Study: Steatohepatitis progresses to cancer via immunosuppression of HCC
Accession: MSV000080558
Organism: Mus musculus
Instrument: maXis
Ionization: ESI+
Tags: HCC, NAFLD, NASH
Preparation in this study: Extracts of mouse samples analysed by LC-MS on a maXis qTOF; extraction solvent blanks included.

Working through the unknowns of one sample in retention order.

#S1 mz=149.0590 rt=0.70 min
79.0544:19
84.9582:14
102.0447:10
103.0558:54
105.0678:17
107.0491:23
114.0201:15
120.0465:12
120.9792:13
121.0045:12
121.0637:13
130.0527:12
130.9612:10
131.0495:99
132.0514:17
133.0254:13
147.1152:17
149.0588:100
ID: Likely formula C9H8O2 ([M+H]+, ion C9H9O2+).

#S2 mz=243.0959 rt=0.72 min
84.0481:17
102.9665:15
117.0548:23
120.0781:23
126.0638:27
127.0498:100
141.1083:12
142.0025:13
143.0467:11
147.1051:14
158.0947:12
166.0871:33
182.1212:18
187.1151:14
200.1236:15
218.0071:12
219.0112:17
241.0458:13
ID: Tentative composition C10H15N2O5+.

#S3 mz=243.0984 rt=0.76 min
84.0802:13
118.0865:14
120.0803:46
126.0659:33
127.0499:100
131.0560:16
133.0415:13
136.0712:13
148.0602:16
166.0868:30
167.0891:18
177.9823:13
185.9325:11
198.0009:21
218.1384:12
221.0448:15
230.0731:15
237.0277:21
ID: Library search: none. Formula: undetermined. Low-mass fragments fit 120.0803 C8H10N+, 118.0865 C5H12NO2+, 84.0802 C5H10N+. Commonly read as 120.0803 (phenylalanine immonium), though other structures fit.

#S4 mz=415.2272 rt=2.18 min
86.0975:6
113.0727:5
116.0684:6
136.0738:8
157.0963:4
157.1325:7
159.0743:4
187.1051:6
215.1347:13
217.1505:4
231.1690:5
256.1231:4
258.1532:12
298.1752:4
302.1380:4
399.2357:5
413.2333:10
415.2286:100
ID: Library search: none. Formula: undetermined.

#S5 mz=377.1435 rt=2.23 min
84.0832:3
86.0975:4
116.0717:5
120.0809:6 = C8H10N+
130.0502:4 = C5H8NO3+
171.1082:3
172.0868:11 = C10H10N3+
198.0654:3 = C11H8N3O+
215.1373:4
216.0753:6 = C11H10N3O2+
243.0861:52
244.0892:9
263.1392:5 = C14H19N2O3+
323.1929:3
341.2049:3
359.1345:5 = C17H19N4O5+ (loss of H2O)
374.7148:3
377.1433:100 = precursor
ID: Tentatively Riboflavin, Cc1cc2nc3c(=O)[nH]c(=O)nc-3n(CC(O)C(O)C(O)CO)c2cc1C (C17H20N4O6, [M+H]+).
Possible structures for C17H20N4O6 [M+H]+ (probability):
  Riboflavin, Cc1cc2nc3c(=O)[nH]c(=O)nc-3n(CC(O)C(O)C(O)CO)c2cc1C (0.61)
  Cc1cc2nc(-c3nnco3)c(=O)n(CC(O)C(O)C(O)CO)c2cc1C (0.11)
  Cc1cc2nc3[nH]c(=O)n(CC(O)C(O)C(O)CO)c(=O)c3nc2cc1C (0.08)
  Cc1cccc2c1nc1c(=O)n(C)c(=O)nc-1n2CC(O)C(O)C(O)CO (0.06)
  something else (0.14)

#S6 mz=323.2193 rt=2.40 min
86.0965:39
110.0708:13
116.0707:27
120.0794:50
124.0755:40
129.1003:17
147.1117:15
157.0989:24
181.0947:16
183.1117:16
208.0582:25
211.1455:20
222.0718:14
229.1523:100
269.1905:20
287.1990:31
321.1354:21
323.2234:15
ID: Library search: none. Formula: undetermined. Neutral losses: 2 H2O to 287.1990. Low-mass fragments fit 147.1117 C6H15N2O2+, 116.0707 C5H10NO2+, 86.0965 C5H12N+. Commonly read as 86.0965 (leucine or isoleucine immonium), though other structures fit.

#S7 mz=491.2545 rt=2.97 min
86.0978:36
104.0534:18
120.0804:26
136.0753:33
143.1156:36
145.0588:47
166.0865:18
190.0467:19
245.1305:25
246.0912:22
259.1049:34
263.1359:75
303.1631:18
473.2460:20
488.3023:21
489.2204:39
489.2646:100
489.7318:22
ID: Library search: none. Formula: undetermined. Neutral losses: H2O to 473.2460. Low-mass fragments fit 120.0804 C8H10N+. Commonly read as 120.0804 (phenylalanine immonium), though other structures fit.

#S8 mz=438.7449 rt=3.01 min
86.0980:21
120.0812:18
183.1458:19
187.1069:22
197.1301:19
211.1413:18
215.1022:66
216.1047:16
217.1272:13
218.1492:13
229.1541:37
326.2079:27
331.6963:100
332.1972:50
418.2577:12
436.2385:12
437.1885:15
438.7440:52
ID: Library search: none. Formula: undetermined. Low-mass fragments fit 120.0812 C8H10N+. Commonly read as 120.0812 (phenylalanine immonium), though other structures fit.
